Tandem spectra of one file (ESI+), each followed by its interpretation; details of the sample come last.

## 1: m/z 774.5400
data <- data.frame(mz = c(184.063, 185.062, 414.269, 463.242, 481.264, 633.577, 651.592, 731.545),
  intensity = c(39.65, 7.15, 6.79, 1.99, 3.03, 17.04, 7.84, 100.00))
Best ion formula, uncertain: C43H78NNaO7P+. A better scan would help confirm this. Much of the strong signal is not assigned to this ion. tR 1314 s.

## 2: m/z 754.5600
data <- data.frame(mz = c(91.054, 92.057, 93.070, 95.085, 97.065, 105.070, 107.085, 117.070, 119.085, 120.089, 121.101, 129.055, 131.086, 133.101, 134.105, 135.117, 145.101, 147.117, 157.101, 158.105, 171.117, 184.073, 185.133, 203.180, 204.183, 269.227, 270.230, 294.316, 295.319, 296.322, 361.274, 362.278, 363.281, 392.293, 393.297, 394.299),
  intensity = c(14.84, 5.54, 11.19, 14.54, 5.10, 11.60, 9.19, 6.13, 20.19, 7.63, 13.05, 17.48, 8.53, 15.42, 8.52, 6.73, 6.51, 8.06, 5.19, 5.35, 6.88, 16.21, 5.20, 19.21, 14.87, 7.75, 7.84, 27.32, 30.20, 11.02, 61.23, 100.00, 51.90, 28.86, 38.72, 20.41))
Low-mass fragments fit 171.117 C13H15+, 157.101 C12H13+, 147.117 C11H15+, 145.101 C11H13+, 135.117 C10H15+, 133.101 C10H13+, 131.086 C10H11+, 129.055 C6H9O3+, 121.101 C9H13+, 119.085 C9H11+, 117.070 C9H9+, 107.085 C8H11+, 105.070 C8H9+, 97.065 C6H9O+, 95.085 C7H11+, 93.070 C7H9+, 91.054 C7H7+. tR 1311 s.

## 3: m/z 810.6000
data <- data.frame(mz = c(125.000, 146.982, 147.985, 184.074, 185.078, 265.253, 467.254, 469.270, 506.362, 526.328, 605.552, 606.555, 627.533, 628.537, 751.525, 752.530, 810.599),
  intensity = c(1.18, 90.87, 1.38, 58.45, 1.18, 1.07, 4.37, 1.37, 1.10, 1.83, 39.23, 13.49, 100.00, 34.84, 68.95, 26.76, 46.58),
  ann = c(NA, "C2H5NaO4P+", NA, NA, NA, NA, "C23H41NaO6P+", NA, NA, NA, "C39H73O4+", NA, NA, NA, "C41H77NaO8P+", NA, "C44H86NNaO8P+ precursor"))
Composition C44H86NNaO8P+; not identified further. A better scan would help confirm this. tR 1318 s.

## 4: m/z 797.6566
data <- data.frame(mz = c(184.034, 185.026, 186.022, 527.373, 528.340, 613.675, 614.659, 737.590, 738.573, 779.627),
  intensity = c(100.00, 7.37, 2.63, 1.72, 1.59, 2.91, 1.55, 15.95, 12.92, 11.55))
Best ion formula, uncertain: C46H90N2O6P+. A better scan would help confirm this. Much of the strong signal is not assigned to this ion. tR 1290 s.

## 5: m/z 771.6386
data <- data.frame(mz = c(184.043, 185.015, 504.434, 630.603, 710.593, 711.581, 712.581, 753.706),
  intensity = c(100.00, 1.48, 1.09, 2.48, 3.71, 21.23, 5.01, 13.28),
  ann = c(NA, NA, NA, NA, NA, "C41H80N2O5P+", NA, NA))
Probably SM 39:2;O2, C44H87N2O6P, as [M+H]+. A better scan would help confirm this. tR 1292 s.

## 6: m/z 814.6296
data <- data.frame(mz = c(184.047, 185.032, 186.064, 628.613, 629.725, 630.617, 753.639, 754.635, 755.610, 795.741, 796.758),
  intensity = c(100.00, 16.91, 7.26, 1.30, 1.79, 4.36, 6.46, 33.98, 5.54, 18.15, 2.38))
Best ion formula, uncertain: C46H89NO8P+. A better scan would help confirm this. Much of the strong signal is not assigned to this ion. tR 1326 s.

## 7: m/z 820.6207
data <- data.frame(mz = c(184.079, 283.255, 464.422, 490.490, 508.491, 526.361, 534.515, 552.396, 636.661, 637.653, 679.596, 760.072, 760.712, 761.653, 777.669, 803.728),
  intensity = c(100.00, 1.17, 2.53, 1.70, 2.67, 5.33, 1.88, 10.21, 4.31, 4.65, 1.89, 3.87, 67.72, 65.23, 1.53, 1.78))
Best ion formula, uncertain: C48H87NO7P+. Much of the strong signal is not assigned to this ion. tR 1293 s.

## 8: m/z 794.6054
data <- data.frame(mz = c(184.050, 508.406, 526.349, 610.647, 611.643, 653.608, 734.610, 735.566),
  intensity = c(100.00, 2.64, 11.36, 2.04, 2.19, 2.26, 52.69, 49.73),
  ann = c(NA, NA, NA, NA, NA, NA, NA, "C44H80O6P+"))
Best ion formula, uncertain: C46H85NO7P+. A better scan would help confirm this. tR 1294 s.

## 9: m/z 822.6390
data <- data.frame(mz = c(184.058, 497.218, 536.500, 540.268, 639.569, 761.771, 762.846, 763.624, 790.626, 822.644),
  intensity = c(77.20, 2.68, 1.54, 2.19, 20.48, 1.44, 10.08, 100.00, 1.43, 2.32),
  ann = c(NA, NA, NA, NA, "C43H75O3+", NA, NA, "C46H86NO5P+•", NA, "C48H89NO7P+ precursor"))
Tentatively the lipid PC O-40:5 (C48H88NO7P, [M+H]+). A better scan would help confirm this. tR 1299 s.

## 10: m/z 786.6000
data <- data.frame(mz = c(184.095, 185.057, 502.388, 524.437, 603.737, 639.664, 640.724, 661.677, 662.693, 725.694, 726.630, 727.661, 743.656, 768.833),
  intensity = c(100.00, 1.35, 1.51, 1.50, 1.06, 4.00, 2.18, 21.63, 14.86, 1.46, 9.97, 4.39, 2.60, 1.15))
Best ion formula, uncertain: C44H85NO8P+. tR 1301 s.

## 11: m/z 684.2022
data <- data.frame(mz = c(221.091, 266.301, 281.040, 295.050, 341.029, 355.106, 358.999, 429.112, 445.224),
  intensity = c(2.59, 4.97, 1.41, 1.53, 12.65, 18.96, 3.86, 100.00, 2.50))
Reads as siloxane background ion. A better scan would help confirm this. tR 1305 s.

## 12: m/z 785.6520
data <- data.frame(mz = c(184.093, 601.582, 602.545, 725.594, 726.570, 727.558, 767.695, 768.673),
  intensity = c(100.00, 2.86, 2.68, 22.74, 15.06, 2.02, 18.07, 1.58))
Best ion formula, uncertain: C45H90N2O6P+. tR 1315 s.

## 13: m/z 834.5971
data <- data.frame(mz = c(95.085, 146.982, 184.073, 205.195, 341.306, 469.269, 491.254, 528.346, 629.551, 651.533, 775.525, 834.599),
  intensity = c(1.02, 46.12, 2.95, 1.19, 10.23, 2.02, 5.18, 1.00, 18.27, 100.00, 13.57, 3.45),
  ann = c(NA, "C2H5NaO4P+", NA, NA, "C21H41O3+", NA, "C25H41NaO6P+", NA, "C41H73O4+", NA, "C43H77NaO8P+", "C46H86NNaO8P+ precursor"))
Best ion formula, uncertain: C46H86NNaO8P+. tR 1309 s.

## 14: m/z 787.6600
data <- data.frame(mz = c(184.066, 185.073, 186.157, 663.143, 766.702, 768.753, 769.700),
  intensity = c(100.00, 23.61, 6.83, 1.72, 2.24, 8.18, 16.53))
Best ion formula, uncertain: C45H90N2O6P+. The selected precursor is its M+2 isotope peak. tR 1318 s.

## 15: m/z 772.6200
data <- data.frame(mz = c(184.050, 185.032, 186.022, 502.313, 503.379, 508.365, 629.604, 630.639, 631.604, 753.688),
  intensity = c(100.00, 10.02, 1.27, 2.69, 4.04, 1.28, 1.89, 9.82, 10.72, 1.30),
  ann = c(NA, NA, NA, NA, NA, NA, NA, NA, "C42H79O3+", NA))
Best ion formula, uncertain: C44H87NO7P+. A better scan would help confirm this. tR 1302 s.

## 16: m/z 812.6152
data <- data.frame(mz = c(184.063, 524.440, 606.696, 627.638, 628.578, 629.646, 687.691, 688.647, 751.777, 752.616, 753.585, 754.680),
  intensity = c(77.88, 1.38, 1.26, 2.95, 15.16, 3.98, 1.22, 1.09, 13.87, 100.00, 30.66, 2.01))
Best ion formula, uncertain: C46H87NO8P+. A better scan would help confirm this. tR 1315 s.

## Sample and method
Sample origin: Homo sapiens
Mass spectrometer: LTQ Velos ETD
Study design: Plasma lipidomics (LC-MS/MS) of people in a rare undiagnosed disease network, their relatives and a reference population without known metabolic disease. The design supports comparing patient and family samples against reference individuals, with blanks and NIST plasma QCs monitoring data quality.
Material: blood plasma
Method: LC-MS/MS lipidomics positive mode
Clinical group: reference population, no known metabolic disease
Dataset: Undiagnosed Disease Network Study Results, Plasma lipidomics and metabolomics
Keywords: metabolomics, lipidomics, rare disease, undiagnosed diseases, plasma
